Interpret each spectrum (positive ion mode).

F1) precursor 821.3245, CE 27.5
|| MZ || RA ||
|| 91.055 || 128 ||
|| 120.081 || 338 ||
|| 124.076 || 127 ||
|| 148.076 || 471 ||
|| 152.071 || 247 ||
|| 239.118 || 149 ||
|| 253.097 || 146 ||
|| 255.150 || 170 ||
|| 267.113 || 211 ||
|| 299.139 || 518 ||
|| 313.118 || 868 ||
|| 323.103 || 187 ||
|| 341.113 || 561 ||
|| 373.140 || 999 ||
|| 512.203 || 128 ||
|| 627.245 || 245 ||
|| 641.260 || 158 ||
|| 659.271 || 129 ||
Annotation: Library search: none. Formula: undetermined. Low-mass fragments fit 152.071 C8H10NO2+, 124.076 C7H10NO+, 120.081 C8H10N+, 91.055 C7H7+. Possible markers: 120.081 (phenylalanine immonium).

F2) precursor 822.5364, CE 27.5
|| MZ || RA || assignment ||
|| 67.055 || 630 || C5H7+ ||
|| 69.071 || 321 || C5H9+ ||
|| 79.055 || 471 || C6H7+ ||
|| 81.071 || 485 || C6H9+ ||
|| 91.055 || 330 || C7H7+ ||
|| 93.071 || 428 || C7H9+ ||
|| 95.086 || 380 || C7H11+ ||
|| 105.070 || 200 || C8H9+ ||
|| 107.086 || 255 || C8H11+ ||
|| 109.102 || 190 || C8H13+ ||
|| 119.086 || 187 || C9H11+ ||
|| 121.102 || 165 || C9H13+ ||
|| 223.133 || 186 || C13H19O3+ ||
|| 273.185 || 136 || C18H25O2+ ||
|| 291.196 || 999 || C18H27O3+ ||
|| 335.258 || 978 || C21H35O3+ ||
|| 365.232 || 471 || C21H33O5+ ||
|| 625.446 || 891 || C39H61O6+ loss of C6H15NO6 ||
Annotation: Likely formula C45H72O12 ([M+NH4]+, ion C45H76NO12+). Confidence 0.74.

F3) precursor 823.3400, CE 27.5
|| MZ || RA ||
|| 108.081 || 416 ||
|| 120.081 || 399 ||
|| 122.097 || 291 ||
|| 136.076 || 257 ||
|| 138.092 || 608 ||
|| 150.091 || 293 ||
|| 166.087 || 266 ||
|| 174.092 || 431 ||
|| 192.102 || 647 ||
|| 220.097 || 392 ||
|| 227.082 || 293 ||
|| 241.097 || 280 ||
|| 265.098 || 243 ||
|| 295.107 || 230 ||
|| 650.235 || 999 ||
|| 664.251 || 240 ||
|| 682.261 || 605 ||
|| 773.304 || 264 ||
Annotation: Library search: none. Formula: undetermined. Low-mass fragments fit 150.091 C9H12NO+, 138.092 C8H12NO+, 136.076 C8H10NO+, 122.097 C8H12N+, 120.081 C8H10N+, 108.081 C7H10N+. Possible markers: 136.076 (tyrosine immonium), 120.081 (phenylalanine immonium).

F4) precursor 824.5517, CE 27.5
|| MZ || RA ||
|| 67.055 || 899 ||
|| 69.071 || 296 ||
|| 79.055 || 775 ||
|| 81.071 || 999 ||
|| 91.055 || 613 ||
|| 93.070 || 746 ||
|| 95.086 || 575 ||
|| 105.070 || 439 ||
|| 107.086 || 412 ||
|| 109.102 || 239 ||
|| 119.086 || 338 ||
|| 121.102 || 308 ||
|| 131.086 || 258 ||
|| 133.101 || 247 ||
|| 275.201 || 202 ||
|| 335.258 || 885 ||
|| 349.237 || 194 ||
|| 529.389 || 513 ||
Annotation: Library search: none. Formula: undetermined. Low-mass fragments fit 133.101 C10H13+, 131.086 C10H11+, 121.102 C9H13+, 119.086 C9H11+, 109.102 C8H13+, 107.086 C8H11+, 105.070 C8H9+, 95.086 C7H11+, 93.070 C7H9+, 91.055 C7H7+, 81.071 C6H9+, 79.055 C6H7+. Possible markers: 91.055 (benzyl or tropylium).

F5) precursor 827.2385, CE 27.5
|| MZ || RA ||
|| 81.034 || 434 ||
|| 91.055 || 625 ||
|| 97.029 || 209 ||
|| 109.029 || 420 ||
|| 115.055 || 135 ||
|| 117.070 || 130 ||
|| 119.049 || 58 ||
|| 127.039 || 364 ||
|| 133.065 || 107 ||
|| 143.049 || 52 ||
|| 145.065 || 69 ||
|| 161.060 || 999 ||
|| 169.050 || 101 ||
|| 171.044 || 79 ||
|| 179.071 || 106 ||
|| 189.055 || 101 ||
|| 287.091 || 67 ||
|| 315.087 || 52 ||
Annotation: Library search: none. Formula: undetermined. Low-mass fragments fit 143.049 C10H7O+, 127.039 C6H7O3+, 117.070 C9H9+, 115.055 C9H7+, 109.029 C6H5O2+, 97.029 C5H5O2+, 91.055 C7H7+, 81.034 C5H5O+. Possible markers: 91.055 (benzyl or tropylium).

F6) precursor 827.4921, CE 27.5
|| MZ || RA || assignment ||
|| 61.029 || 51 || C2H5O2+ ||
|| 67.055 || 60 || C5H7+ ||
|| 69.034 || 37 || C4H5O+ ||
|| 73.029 || 43 || C3H5O2+ ||
|| 79.055 || 53 || C6H7+ ||
|| 81.071 || 53 || C6H9+ ||
|| 85.029 || 46 || C4H5O2+ ||
|| 91.040 || 24 || C3H7O3+ ||
|| 91.055 || 30 || C7H7+ ||
|| 93.071 || 38 || C7H9+ ||
|| 95.086 || 40 || C7H11+ ||
|| 97.029 || 47 || C5H5O2+ ||
|| 101.024 || 22 || C4H5O3+ ||
|| 107.086 || 29 || C8H11+ ||
|| 243.084 || 23 || C9H16NaO6+ ||
|| 519.293 || 85 || C27H44NaO8+ ||
|| 549.266 || 33 ||  ||
|| 827.492 || 999 || C45H72NaO12+ precursor ||
Annotation: Likely formula C45H72O12 ([M+Na]+, ion C45H72NaO12+). Confidence 0.78.

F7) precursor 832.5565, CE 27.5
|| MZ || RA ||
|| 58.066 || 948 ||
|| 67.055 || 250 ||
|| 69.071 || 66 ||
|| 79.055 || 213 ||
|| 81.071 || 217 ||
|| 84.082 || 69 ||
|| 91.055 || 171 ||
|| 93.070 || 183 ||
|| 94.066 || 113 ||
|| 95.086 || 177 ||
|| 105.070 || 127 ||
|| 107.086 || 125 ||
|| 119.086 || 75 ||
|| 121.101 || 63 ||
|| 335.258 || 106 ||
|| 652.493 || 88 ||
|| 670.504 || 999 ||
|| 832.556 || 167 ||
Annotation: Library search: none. Formula: undetermined. Neutral losses: C6H10O5 to 670.504. Low-mass fragments fit 121.101 C9H13+, 119.086 C9H11+, 107.086 C8H11+, 105.070 C8H9+, 95.086 C7H11+, 94.066 C6H8N+, 93.070 C7H9+, 91.055 C7H7+, 81.071 C6H9+, 79.055 C6H7+. Possible markers: 91.055 (benzyl or tropylium).

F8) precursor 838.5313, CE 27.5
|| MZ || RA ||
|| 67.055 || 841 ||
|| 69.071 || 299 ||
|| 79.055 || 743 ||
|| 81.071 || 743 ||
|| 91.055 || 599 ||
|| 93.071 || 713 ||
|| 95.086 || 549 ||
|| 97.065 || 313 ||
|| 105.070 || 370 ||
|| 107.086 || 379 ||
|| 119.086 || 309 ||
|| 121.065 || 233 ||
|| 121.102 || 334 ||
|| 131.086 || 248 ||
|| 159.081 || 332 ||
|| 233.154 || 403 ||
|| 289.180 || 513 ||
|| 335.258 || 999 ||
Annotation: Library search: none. Formula: undetermined. Low-mass fragments fit 131.086 C10H11+, 121.102 C9H13+, 121.065 C8H9O+, 119.086 C9H11+, 107.086 C8H11+, 105.070 C8H9+, 97.065 C6H9O+, 95.086 C7H11+, 93.071 C7H9+, 91.055 C7H7+, 81.071 C6H9+, 79.055 C6H7+. Possible markers: 91.055 (benzyl or tropylium).

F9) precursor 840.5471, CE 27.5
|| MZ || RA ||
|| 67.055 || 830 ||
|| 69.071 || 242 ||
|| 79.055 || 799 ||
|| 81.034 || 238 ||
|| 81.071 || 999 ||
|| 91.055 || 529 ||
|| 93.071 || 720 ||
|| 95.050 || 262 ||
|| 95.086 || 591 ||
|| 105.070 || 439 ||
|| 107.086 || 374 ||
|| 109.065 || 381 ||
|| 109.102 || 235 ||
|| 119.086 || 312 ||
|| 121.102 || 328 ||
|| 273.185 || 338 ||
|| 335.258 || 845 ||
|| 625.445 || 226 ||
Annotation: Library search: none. Formula: undetermined. Low-mass fragments fit 121.102 C9H13+, 119.086 C9H11+, 109.102 C8H13+, 109.065 C7H9O+, 107.086 C8H11+, 105.070 C8H9+, 95.086 C7H11+, 95.050 C6H7O+, 93.071 C7H9+, 91.055 C7H7+, 81.034 C5H5O+. Possible markers: 91.055 (benzyl or tropylium).

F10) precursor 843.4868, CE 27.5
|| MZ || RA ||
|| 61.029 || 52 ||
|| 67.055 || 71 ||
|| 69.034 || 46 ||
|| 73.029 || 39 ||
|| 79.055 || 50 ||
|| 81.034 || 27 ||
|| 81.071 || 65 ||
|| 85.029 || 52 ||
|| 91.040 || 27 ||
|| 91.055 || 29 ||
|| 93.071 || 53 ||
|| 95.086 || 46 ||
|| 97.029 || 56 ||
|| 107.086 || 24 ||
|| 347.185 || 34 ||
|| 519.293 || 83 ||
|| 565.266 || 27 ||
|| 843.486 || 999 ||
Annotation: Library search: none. Formula: undetermined. Low-mass fragments fit 107.086 C8H11+, 97.029 C5H5O2+, 95.086 C7H11+, 93.071 C7H9+, 91.055 C7H7+, 85.029 C4H5O2+, 73.029 C3H5O2+. Possible markers: 91.055 (benzyl or tropylium).

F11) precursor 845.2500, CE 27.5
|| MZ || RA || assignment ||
|| 69.034 || 129 || C4H5O+ ||
|| 81.034 || 704 || C5H5O+ ||
|| 85.029 || 129 || C4H5O2+ ||
|| 91.055 || 999 || C7H7+ ||
|| 97.029 || 103 || C5H5O2+ ||
|| 99.045 || 113 || C5H7O2+ ||
|| 109.029 || 503 || C6H5O2+ ||
|| 115.054 || 150 || C9H7+ ||
|| 117.070 || 217 || C9H9+ ||
|| 119.049 || 146 || C8H7O+ ||
|| 127.039 || 793 || C6H7O3+ ||
|| 143.049 || 109 || C10H7O+ ||
|| 145.065 || 101 || C10H9O+ ||
|| 161.060 || 723 || C10H9O2+ ||
|| 169.050 || 193 || C8H9O4+ ||
|| 171.044 || 161 || C11H7O2+ ||
|| 179.070 || 111 || C10H11O3+ ||
|| 189.055 || 173 || C11H9O3+ ||
Annotation: Best ion formula, uncertain: C40H45O20+. Confidence 0.71.

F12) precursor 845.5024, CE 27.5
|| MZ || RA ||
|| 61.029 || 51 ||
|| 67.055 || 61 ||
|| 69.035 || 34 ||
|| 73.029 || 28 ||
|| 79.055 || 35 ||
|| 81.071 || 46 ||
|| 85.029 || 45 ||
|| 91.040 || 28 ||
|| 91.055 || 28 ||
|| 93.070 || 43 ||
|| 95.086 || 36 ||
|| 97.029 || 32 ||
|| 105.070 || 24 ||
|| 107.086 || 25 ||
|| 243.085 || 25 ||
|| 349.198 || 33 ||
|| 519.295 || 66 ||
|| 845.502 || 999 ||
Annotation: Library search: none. Formula: undetermined. Low-mass fragments fit 107.086 C8H11+, 105.070 C8H9+, 97.029 C5H5O2+, 95.086 C7H11+, 93.070 C7H9+, 91.055 C7H7+, 85.029 C4H5O2+, 81.071 C6H9+. Possible markers: 91.055 (benzyl or tropylium).

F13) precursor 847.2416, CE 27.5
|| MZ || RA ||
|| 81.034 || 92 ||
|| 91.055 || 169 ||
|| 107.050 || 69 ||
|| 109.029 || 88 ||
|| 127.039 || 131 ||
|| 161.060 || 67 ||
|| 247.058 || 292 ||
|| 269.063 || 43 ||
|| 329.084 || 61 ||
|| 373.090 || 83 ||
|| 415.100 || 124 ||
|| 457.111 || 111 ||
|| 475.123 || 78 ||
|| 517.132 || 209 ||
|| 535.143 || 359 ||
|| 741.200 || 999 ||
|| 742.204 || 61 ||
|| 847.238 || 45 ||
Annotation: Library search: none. Formula: undetermined. Low-mass fragments fit 127.039 C6H7O3+, 109.029 C6H5O2+, 107.050 C7H7O+, 91.055 C7H7+. Possible markers: 91.055 (benzyl or tropylium).

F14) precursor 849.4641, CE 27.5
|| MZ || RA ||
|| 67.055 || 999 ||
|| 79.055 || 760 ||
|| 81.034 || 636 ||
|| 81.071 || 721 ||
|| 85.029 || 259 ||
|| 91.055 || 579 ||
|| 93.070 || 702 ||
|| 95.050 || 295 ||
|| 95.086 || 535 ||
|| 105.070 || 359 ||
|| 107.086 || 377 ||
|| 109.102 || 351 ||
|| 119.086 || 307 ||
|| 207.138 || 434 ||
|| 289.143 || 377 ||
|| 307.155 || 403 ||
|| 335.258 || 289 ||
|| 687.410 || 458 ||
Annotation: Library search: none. Formula: undetermined. Low-mass fragments fit 119.086 C9H11+, 109.102 C8H13+, 107.086 C8H11+, 105.070 C8H9+, 95.086 C7H11+, 95.050 C6H7O+, 93.070 C7H9+, 91.055 C7H7+, 85.029 C4H5O2+, 81.034 C5H5O+. Possible markers: 91.055 (benzyl or tropylium).

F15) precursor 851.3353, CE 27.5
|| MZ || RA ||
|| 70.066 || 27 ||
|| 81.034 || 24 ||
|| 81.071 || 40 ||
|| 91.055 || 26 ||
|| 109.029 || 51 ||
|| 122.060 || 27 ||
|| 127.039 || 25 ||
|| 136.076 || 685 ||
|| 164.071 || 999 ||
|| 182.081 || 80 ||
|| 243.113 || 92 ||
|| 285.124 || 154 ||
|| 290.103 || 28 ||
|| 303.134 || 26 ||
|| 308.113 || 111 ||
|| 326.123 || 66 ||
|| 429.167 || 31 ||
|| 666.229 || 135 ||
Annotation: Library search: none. Formula: undetermined. Low-mass fragments fit 136.076 C8H10NO+, 109.029 C6H5O2+. Possible markers: 136.076 (tyrosine immonium).

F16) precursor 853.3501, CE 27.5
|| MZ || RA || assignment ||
|| 108.081 || 88 || C7H10N+ ||
|| 122.060 || 93 || C7H8NO+ ||
|| 136.076 || 930 || C8H10NO+ ||
|| 146.060 || 82 || C9H8NO+ ||
|| 164.071 || 999 || C9H10NO2+ ||
|| 172.040 || 113 || C10H6NO2+ ||
|| 182.082 || 84 || C9H12NO3+ ||
|| 190.050 || 81 || C10H8NO3+ ||
|| 204.066 || 293 || C11H10NO3+ ||
|| 243.113 || 216 || C14H15N2O2+ ||
|| 285.124 || 265 || C16H17N2O3+ ||
|| 297.123 || 96 || C17H17N2O3+ ||
|| 325.118 || 212 || C18H17N2O4+ ||
|| 357.144 || 188 ||  ||
|| 650.236 || 138 || C33H36N3O11+ ||
|| 682.260 || 115 ||  ||
|| 771.286 || 112 || C37H45N3O15+• ||
|| 803.313 || 91 ||  ||
Annotation: Likely formula C42H52N4O15 ([M+H]+, ion C42H53N4O15+). Class: Tetrapyrroles and derivatives. Confidence 0.78.

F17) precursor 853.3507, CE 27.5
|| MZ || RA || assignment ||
|| 108.081 || 95 || C7H10N+ ||
|| 122.060 || 92 || C7H8NO+ ||
|| 136.076 || 964 || C8H10NO+ ||
|| 146.060 || 90 || C9H8NO+ ||
|| 164.071 || 999 || C9H10NO2+ ||
|| 172.039 || 103 || C10H6NO2+ ||
|| 182.082 || 99 || C9H12NO3+ ||
|| 190.050 || 96 || C10H8NO3+ ||
|| 204.066 || 299 || C11H10NO3+ ||
|| 243.113 || 238 || C14H15N2O2+ ||
|| 285.123 || 307 || C16H17N2O3+ ||
|| 297.124 || 109 || C17H17N2O3+ ||
|| 308.112 || 76 ||  ||
|| 325.118 || 220 || C18H17N2O4+ ||
|| 357.145 || 195 || C19H21N2O5+ ||
|| 650.235 || 134 || C33H36N3O11+ ||
|| 682.260 || 93 ||  ||
|| 771.286 || 130 || C37H45N3O15+• ||
Annotation: Likely formula C42H52N4O15 ([M+H]+, ion C42H53N4O15+). Confidence 0.78.

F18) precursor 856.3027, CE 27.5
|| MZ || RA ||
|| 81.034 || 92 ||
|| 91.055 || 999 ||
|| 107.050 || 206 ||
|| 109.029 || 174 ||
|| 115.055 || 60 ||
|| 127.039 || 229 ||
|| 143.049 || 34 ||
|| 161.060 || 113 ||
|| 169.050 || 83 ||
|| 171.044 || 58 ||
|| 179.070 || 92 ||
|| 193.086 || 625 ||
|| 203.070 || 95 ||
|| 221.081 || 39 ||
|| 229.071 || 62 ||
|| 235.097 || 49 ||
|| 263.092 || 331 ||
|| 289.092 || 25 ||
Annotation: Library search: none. Formula: undetermined. Low-mass fragments fit 127.039 C6H7O3+, 115.055 C9H7+, 109.029 C6H5O2+, 107.050 C7H7O+, 91.055 C7H7+, 81.034 C5H5O+. Possible markers: 91.055 (benzyl or tropylium).

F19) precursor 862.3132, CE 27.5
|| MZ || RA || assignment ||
|| 69.034 || 31 ||  ||
|| 81.034 || 28 ||  ||
|| 85.029 || 47 || C4H5O2+ ||
|| 97.029 || 37 ||  ||
|| 99.045 || 23 ||  ||
|| 107.050 || 999 || C7H7O+ ||
|| 109.029 || 95 || C6H5O2+ ||
|| 127.039 || 120 || C6H7O3+ ||
|| 169.050 || 20 ||  ||
|| 187.060 || 52 || C8H11O5+ ||
|| 229.071 || 39 ||  ||
|| 247.081 || 86 || C10H15O7+ ||
Annotation: Best ion formula, uncertain: C41H52NO19+. Confidence 0.71.

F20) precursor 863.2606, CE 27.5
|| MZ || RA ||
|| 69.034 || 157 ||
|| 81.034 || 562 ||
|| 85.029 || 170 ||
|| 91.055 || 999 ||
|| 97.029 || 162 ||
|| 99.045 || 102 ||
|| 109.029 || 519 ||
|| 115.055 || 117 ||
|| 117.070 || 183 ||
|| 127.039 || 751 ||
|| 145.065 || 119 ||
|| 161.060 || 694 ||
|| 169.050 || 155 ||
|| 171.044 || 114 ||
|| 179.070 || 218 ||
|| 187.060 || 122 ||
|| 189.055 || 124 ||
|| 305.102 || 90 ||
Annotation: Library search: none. Formula: undetermined. Low-mass fragments fit 169.050 C8H9O4+, 127.039 C6H7O3+, 117.070 C9H9+, 115.055 C9H7+, 109.029 C6H5O2+, 99.045 C5H7O2+, 97.029 C5H5O2+, 91.055 C7H7+, 85.029 C4H5O2+, 81.034 C5H5O+. Possible markers: 91.055 (benzyl or tropylium).

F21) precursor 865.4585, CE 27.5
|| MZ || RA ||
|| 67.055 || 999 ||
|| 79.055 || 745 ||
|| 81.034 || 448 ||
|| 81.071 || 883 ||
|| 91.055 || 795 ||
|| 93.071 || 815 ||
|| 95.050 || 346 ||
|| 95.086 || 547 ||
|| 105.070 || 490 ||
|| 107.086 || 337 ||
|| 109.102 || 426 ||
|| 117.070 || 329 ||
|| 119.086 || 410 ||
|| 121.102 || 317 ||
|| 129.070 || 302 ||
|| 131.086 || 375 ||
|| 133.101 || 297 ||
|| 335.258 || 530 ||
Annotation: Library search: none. Formula: undetermined. Low-mass fragments fit 133.101 C10H13+, 131.086 C10H11+, 129.070 C10H9+, 121.102 C9H13+, 119.086 C9H11+, 117.070 C9H9+, 109.102 C8H13+, 107.086 C8H11+, 105.070 C8H9+, 95.086 C7H11+, 95.050 C6H7O+, 93.071 C7H9+, 91.055 C7H7+, 81.071 C6H9+. Possible markers: 91.055 (benzyl or tropylium).

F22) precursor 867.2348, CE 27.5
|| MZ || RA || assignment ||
|| 107.050 || 506 || C7H7O+ ||
|| 119.049 || 467 || C8H7O+ ||
|| 121.029 || 330 || C7H5O2+ ||
|| 139.039 || 261 || C7H7O3+ ||
|| 147.044 || 679 || C9H7O2+ ||
|| 231.065 || 999 || C13H11O4+ ||
|| 273.076 || 336 || C15H13O5+ ||
|| 283.024 || 233 ||  ||
|| 283.060 || 693 || C16H11O5+ ||
|| 295.060 || 345 ||  ||
|| 313.071 || 357 || C17H13O6+ ||
|| 325.071 || 303 || C18H13O6+ ||
|| 337.071 || 317 || C19H13O6+ ||
|| 415.103 || 556 || C21H19O9+ ||
|| 585.139 || 280 || C32H25O11+ ||
|| 609.140 || 212 || C34H25O11+ ||
|| 669.160 || 212 ||  ||
|| 687.171 || 505 || C36H31O14+ loss of C6H12O6 ||
Annotation: Best ion formula, uncertain: C42H43O20+. Confidence 0.61.

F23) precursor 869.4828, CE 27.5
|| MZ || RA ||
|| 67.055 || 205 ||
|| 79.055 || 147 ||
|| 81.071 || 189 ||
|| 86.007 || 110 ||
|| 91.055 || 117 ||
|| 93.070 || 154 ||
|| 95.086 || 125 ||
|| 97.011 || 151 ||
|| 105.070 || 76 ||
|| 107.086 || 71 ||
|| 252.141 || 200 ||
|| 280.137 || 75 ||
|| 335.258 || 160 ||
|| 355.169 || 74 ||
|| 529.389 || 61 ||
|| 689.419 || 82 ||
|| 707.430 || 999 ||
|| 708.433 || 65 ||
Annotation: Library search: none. Formula: undetermined. Neutral losses: C6H10O5 to 707.430. Low-mass fragments fit 107.086 C8H11+, 105.070 C8H9+, 95.086 C7H11+, 93.070 C7H9+, 91.055 C7H7+, 81.071 C6H9+, 79.055 C6H7+.

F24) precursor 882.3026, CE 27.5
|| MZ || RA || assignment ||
|| 81.034 || 85 || C5H5O+ ||
|| 97.029 || 55 || C5H5O2+ ||
|| 107.050 || 999 || C7H7O+ ||
|| 109.029 || 395 || C6H5O2+ ||
|| 127.039 || 187 || C6H7O3+ ||
|| 169.050 || 173 || C8H9O4+ ||
|| 187.060 || 28 ||  ||
|| 211.060 || 23 ||  ||
|| 229.071 || 37 ||  ||
|| 271.081 || 22 ||  ||
|| 331.102 || 37 ||  ||
Annotation: Best ion formula, uncertain: C40H52NO21+. Confidence 0.87.

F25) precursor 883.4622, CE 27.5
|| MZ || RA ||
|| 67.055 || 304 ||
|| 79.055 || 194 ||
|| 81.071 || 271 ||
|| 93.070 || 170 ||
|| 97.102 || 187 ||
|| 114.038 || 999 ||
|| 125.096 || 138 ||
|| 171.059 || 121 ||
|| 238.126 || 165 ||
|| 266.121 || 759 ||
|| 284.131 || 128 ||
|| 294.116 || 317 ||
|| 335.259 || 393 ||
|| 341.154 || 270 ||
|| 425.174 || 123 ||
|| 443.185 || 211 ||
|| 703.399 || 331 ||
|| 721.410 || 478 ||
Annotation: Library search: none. Formula: undetermined. Neutral losses: C6H10O5 to 721.410, C6H12O6 to 703.399. Low-mass fragments fit 125.096 C8H13O+, 97.102 C7H13+, 93.070 C7H9+, 79.055 C6H7+.

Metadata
Study organism: Arundina graminifolia
Mass spectrometer: Q Exactive
Study: Reference metabolome of Arundina graminifolia, several tissues, redundant spectra removed
